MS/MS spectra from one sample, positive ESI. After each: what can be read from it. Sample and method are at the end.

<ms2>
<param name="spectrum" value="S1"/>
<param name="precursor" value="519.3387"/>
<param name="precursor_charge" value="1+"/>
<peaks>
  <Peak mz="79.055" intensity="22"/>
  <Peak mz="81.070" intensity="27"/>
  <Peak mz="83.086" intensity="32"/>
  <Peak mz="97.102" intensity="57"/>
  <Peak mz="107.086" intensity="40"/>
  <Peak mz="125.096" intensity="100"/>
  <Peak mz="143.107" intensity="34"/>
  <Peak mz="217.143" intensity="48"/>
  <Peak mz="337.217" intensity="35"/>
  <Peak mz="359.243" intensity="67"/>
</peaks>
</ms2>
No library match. No formula scored well. Low-mass fragments fit 143.107 C8H15O2+, 125.096 C8H13O+, 107.086 C8H11+, 97.102 C7H13+, 83.086 C6H11+, 81.070 C6H9+, 79.055 C6H7+. It comes off at 4.6 min.

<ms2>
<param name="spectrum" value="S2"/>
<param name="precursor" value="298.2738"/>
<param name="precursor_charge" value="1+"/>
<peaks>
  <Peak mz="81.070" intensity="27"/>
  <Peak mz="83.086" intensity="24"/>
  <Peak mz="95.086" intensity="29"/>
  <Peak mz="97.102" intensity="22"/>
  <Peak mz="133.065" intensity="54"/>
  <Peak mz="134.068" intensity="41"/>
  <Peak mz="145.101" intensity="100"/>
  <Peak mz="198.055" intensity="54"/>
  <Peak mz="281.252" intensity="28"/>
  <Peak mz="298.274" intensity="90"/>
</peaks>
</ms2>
Ion C18H36NO2+, likely [M+NH4]+ of C18H32O2; structure open. Estimated probability 0.78. It comes off at 4.6 min.
Fragment ions: m/z 298.274 C18H36NO2+ (precursor); m/z 145.101 C11H13+ loss of C7H23NO2; m/z 97.102 C7H13+; m/z 95.086 C7H11+; m/z 83.086 C6H11+; m/z 81.070 C6H9+

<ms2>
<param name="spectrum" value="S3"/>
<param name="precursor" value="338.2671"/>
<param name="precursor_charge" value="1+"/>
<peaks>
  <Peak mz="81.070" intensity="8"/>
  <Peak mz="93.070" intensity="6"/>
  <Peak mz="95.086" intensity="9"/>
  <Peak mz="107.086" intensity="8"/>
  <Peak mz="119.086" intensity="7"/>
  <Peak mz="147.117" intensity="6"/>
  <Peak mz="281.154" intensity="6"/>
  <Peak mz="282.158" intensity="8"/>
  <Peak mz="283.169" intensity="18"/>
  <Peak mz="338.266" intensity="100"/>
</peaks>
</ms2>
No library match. No formula scored well. Low-mass fragments fit 147.117 C11H15+, 119.086 C9H11+, 107.086 C8H11+, 95.086 C7H11+, 93.070 C7H9+, 81.070 C6H9+. It comes off at 4.7 min.

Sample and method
Species named by the depositors: Bike
Instrument: Q Exactive
Study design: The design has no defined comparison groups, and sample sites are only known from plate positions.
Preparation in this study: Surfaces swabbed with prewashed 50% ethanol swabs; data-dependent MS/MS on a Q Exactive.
Material: swab of bike, helmet or lock surface
Extract: 50% ethanol swab
Setting: bike and helmet surfaces
Project: Wide MS Course Human Habitat Group 1
